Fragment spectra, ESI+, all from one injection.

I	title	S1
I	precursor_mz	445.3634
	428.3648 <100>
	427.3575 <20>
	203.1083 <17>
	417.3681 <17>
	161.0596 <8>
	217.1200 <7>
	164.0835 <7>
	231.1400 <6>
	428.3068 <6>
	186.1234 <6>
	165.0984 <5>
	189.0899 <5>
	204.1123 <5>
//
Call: Tentative composition C29H49O3+. This scan alone may not settle the call. (p = 0.76). Eluted at 4.9 min.
Structure candidates for C29H48O3 [M+H]+, most likely first: CCC(CCC(C)C1CCC2=C3C(O)C4OC45CC(O)CCC5(C)C3CCC21C)C(C)C (11%); CC(=CCCC(C)CCCC(C)CCC1=C(C)C(=O)C(C)=C(C)C1=O)CCCC(C)(C)O (5%); C=C(C)CCCC(C)CCCC(C)CCCC(C)(O)CCC1=C(C)C(=O)C(C)=C(C)C1=O (3%); other (81%)
Fragment ions: 428.3648 C29H48O2+•; 427.3575 C29H47O2+; 231.1400 C15H19O2+; 203.1083 C13H15O2+; 161.0596 C10H9O2+

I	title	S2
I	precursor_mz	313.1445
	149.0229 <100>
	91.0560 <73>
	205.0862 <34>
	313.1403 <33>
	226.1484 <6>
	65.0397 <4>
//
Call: [M+H]+ of C19H20O4; probably Benzyl butyl phthalate, CCCCOC(=O)c1ccccc1C(=O)OCc1ccccc1 or a near isomer. Likely class: Benzene and substituted derivatives. This scan alone may not settle the call. (p = 0.77). Eluted at 5.0 min.
Structure candidates for C19H20O4 [M+H]+, most likely first: Benzyl butyl phthalate, CCCCOC(=O)c1ccccc1C(=O)OCc1ccccc1 (77%); other (23%)
Fragment ions: 205.0862 C12H13O3+; 149.0229 C8H5O3+; 65.0397 C5H5+

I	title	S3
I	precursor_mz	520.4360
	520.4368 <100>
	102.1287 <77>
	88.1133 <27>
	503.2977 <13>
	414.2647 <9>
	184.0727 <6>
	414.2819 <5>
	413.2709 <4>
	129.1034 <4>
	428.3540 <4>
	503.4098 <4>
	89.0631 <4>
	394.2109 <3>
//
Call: Tentative formulas, best first: C32H58NO4+ 0.56. Low-mass fragments fit 102.1287 C6H16N+, 88.1133 C5H14N+. Eluted at 4.9 min.

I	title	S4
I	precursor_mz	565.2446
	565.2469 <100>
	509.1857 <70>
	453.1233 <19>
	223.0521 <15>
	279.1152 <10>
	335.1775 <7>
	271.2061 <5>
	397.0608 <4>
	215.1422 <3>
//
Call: Tentative composition C29H43O7P2+. (p = 0.58). Eluted at 4.7 min.
Fragment ions: 565.2469 C29H43O7P2+ (precursor); 509.1857 C25H35O7P2+; 453.1233 C21H27O7P2+; 397.0608 C17H19O7P2+; 279.1152 C15H20O3P+; 271.2061 C19H27O+; 223.0521 C11H12O3P+; 215.1422 C15H19O+

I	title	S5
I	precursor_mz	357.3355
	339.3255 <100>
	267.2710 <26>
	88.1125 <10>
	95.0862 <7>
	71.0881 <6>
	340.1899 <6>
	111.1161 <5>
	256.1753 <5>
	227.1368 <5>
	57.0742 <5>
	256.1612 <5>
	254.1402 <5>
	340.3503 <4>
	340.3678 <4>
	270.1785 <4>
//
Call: C22H45O3+; most likely C22H44O3 as [M+H]+. No structure assigned. Likely class: Fatty Acyls. This scan alone may not settle the call. (p = 0.92). Eluted at 4.8 min.
Fragment ions: 339.3255 C22H43O2+; 111.1161 C8H15+; 95.0862 C7H11+

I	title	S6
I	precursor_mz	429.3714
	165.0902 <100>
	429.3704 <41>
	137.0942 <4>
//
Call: C29H49O2+; most likely C29H48O2 as [M+H]+. No structure assigned. Likely class: Prenol lipids. (p = 0.83). Eluted at 5.0 min.
Structure candidates for C29H48O2 [M+H]+, most likely first: Cc1c(C)c2c(c(C)c1O)CCC(C)(C=CCC(C)CCCC(C)CCCC(C)C)O2 (19%); Cc1c(C)c2c(c(C)c1O)CCC(C)(CCCC(C)CCCC(C)CCC1CC1C)O2 (5%); C=C(C)C(CCC(C)CCCC(C)C)CCC1(C)CCc2c(C)c(O)c(C)c(C)c2O1 (4%); CCCCCCCCCCCCCC=CCC1(C)CCc2c(C)c(O)c(C)c(C)c2O1 (3%); other (69%)
Fragment ions: 429.3704 C29H49O2+ (precursor); 165.0902 C10H13O2+

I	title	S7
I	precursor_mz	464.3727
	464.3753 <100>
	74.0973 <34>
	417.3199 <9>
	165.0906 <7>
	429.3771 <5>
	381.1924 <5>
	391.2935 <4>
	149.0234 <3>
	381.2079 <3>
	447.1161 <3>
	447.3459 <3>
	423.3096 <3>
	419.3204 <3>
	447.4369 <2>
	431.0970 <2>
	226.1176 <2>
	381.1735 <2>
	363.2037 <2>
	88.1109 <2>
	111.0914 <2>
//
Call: Tentative composition C28H50NO4+. (p = 0.79). Eluted at 5.0 min.
Fragment ions: 464.3753 C28H50NO4+ (precursor); 447.3459 C28H47O4+; 165.0906 C10H13O2+; 149.0234 C8H5O3+; 74.0973 C4H12N+

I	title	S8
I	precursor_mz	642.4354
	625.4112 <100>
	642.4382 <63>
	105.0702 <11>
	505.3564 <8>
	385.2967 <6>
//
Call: Tentative composition C38H60NO7+. (p = 0.51). Eluted at 4.9 min.
Structure candidates for C38H56O7 [M+NH4]+, most likely first: CCCCCCCCCCCCCCCC(=O)OCC(O)C1OC(c2ccc(C)cc2)OC2COC(c3ccc(C)cc3)OC21 (in silico) (10%); other (90%)
Fragment ions: 642.4382 C38H60NO7+ (precursor); 625.4112 C38H57O7+; 385.2967 C22H41O5+; 105.0702 C8H9+

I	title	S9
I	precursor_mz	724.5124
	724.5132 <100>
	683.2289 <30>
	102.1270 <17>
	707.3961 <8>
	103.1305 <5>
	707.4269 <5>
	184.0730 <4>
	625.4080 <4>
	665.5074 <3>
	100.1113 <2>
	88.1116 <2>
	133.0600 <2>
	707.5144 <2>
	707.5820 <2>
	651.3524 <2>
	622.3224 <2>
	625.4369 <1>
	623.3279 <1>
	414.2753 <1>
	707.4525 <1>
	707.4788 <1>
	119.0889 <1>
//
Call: Low-mass fragments fit 102.1270 C6H16N+, 100.1113 C6H14N+, 88.1116 C5H14N+. Eluted at 5.0 min.

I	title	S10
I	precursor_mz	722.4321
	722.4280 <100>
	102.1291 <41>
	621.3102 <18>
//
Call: Tentative formulas, best first: C35H64NO14+ 0.15. Low-mass fragments fit 102.1291 C6H16N+. Eluted at 4.7 min.

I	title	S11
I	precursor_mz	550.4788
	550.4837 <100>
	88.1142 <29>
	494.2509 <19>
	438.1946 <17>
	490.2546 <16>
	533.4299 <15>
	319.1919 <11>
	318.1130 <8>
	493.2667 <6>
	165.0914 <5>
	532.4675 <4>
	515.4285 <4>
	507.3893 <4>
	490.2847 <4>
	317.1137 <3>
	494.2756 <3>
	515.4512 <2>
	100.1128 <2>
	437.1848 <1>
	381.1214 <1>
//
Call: Mass differences fit H2O to 532.4675. Low-mass fragments fit 100.1128 C6H14N+. Eluted at 4.9 min.

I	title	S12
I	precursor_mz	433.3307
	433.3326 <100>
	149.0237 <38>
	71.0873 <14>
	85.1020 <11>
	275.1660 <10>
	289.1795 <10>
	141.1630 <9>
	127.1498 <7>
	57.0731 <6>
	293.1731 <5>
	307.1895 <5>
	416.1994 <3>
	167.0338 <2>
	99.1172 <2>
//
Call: C27H45O4+; most likely C27H44O4 as [M+H]+. No structure assigned. Likely class: Benzene and substituted derivatives. (p = 1.00). Eluted at 5.0 min.
Structure candidates for C27H44O4 [M+H]+, most likely first: 2-O-decyl 1-O-nonyl benzene-1,2-dicarboxylate, CCCCCCCCCCOC(=O)c1ccccc1C(=O)OCCCCCCCCC (30%); CC(C)CCCCCCCOC(=O)c1ccccc1C(=O)OCCCCCCC(C)C (3%); CC(CCCOC(=O)c1ccccc1C(=O)OCCC(C)CC(C)(C)C)CC(C)(C)C (in silico) (3%); other (64%)
Fragment ions: 433.3326 C27H45O4+ (precursor); 307.1895 C18H27O4+; 289.1795 C18H25O3+; 275.1660 C17H23O3+; 167.0338 C8H7O4+; 149.0237 C8H5O3+; 141.1630 C10H21+; 99.1172 C7H15+; 85.1020 C6H13+

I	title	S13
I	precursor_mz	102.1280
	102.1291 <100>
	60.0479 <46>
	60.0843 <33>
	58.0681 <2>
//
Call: Tentative composition C6H16N+. Eluted at 5.1 min.

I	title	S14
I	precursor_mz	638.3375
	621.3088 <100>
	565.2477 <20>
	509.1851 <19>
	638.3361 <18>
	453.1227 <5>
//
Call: Tentative composition C33H54NO7P2+. (p = 0.59). Eluted at 4.9 min.
Structure candidates for C33H50O7P2 [M+NH4]+, most likely first: CC(C)(C)c1ccc(OP2OCC3(CO2)COP(=O)(Oc2ccc(C(C)(C)C)cc2C(C)(C)C)OC3)c(C(C)(C)C)c1 (39%); other (61%)
Fragment ions: 638.3361 C33H54NO7P2+ (precursor); 621.3088 C33H51O7P2+; 565.2477 C29H43O7P2+; 509.1851 C25H35O7P2+; 453.1227 C21H27O7P2+

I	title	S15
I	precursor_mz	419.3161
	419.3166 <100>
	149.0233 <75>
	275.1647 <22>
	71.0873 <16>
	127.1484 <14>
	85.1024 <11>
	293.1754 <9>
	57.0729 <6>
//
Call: [M+H]+ of C26H42O4; probably Diisononyl phthalate, CC(C)CCCCCCOC(=O)c1ccccc1C(=O)OCCCCCCC(C)C or a near isomer. Likely class: Benzene and substituted derivatives. (p = 0.76). Eluted at 4.8 min.
Structure candidates for C26H42O4 [M+H]+, most likely first: Diisononyl phthalate, CC(C)CCCCCCOC(=O)c1ccccc1C(=O)OCCCCCCC(C)C (76%); Bis(3,5,5-trimethylhexyl) phthalate, CC(CCOC(=O)c1ccccc1C(=O)OCCC(C)CC(C)(C)C)CC(C)(C)C (8%); other (16%)
Fragment ions: 419.3166 C26H43O4+ (precursor); 293.1754 C17H25O4+; 275.1647 C17H23O3+; 149.0233 C8H5O3+; 127.1484 C9H19+; 85.1024 C6H13+

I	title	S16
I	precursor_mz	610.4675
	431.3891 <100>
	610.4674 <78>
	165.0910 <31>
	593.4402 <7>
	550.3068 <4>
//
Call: Tentatively Cc1c(C)c2c(c(C)c1OC1OC(CO)C(O)C(O)C1O)CCC(C)(CCCC(C)CCCC(C)CCCC(C)C)O2 or a related isomer (C35H60O7, [M+NH4]+). Likely class: Prenol lipids. (p = 0.68). Eluted at 4.9 min.
Structure candidates for C35H60O7 [M+NH4]+, most likely first: Cc1c(C)c2c(c(C)c1OC1OC(CO)C(O)C(O)C1O)CCC(C)(CCCC(C)CCCC(C)CCCC(C)C)O2 (68%); Cc1c(C)c2c(c(C)c1OC1OC(C(O)CO)C(O)C1O)CCC(C)(CCCC(C)CCCC(C)CCCC(C)C)O2 (5%); other (27%)
Fragment ions: 610.4674 C35H64NO7+ (precursor); 593.4402 C35H61O7+; 431.3891 C29H51O2+; 165.0910 C10H13O2+

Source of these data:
Source: Homo sapiens
Material: plasma
Method: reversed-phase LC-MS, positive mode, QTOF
Clinical group: scleroderma, low risk of PAH
Treatment: rest
Data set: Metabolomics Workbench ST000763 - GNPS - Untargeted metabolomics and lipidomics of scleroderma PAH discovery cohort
